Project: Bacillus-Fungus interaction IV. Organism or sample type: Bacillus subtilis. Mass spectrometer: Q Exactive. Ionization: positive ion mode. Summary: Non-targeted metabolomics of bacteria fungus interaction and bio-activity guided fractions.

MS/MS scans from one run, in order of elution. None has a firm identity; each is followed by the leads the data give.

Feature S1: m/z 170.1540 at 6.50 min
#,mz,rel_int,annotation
1,111.117,223,C8H15+
2,128.144,999,C8H18N+
3,170.154,814,C10H20NO+ (precursor)
Annotation: Ion C10H20NO+, likely [M+H]+ of C10H19NO; structure open.

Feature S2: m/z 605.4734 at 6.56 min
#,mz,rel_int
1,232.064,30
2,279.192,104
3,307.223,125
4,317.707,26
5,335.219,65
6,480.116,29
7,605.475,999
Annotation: Ranked ion formulas (unconfirmed): C32H65N2O8+, score 0.09.

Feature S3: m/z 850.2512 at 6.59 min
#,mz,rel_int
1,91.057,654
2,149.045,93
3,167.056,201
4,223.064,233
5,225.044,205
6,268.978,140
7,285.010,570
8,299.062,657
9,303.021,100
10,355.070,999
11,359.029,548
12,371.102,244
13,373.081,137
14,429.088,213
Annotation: Likely siloxane background ion.

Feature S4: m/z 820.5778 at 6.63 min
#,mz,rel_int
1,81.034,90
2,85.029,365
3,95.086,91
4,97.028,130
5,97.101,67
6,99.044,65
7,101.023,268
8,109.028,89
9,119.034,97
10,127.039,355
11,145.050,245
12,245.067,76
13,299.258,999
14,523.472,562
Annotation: Small ions: 145.050 C6H9O4+, 119.034 C4H7O4+, 109.028 C6H5O2+, 101.023 C4H5O3+, 99.044 C5H7O2+, 97.101 C7H13+, 97.028 C5H5O2+, 95.086 C7H11+, 85.029 C4H5O2+, 81.034 C5H5O+.

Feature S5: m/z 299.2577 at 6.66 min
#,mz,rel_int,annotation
1,81.070,183,C6H9+
2,83.086,113,C6H11+
3,85.101,166,C6H13+
4,95.086,319,C7H11+
5,97.101,79,C7H13+
6,109.101,149,C8H13+
7,123.117,85,C9H15+
8,193.882,56,
9,197.884,58,
10,243.231,84,C15H31O2+
11,250.952,55,
12,258.277,62,
13,299.258,999,C18H35O3+ (precursor)
Annotation: A weak lead: MG 15:0, C18H36O4, [M+H-H2O]+.

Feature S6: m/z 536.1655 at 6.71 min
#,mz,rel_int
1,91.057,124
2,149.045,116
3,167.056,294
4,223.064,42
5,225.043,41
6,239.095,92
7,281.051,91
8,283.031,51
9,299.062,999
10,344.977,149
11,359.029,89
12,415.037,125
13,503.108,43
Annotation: Likely siloxane background ion.

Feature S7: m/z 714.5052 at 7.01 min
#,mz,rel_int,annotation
1,81.070,152,C6H9+
2,83.086,112,C6H11+
3,95.086,231,C7H11+
4,109.101,202,C8H13+
5,120.966,999,
6,123.117,116,C9H15+
7,164.008,621,C2H8NNaO4P+
8,537.485,479,C32H66NaO4+
9,551.504,271,
10,559.470,499,C34H64NaO4+
11,573.488,276,
12,657.445,396,C34H67NaO8P+
13,671.462,171,C35H69NaO8P+
14,714.506,413,C37H74NNaO8P+ (precursor)
Annotation: The ion is C37H74NNaO8P+.

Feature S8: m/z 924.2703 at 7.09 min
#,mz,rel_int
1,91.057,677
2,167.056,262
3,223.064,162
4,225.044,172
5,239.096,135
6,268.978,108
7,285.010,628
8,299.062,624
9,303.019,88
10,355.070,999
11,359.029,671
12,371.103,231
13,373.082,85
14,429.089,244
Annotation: Likely siloxane background ion.
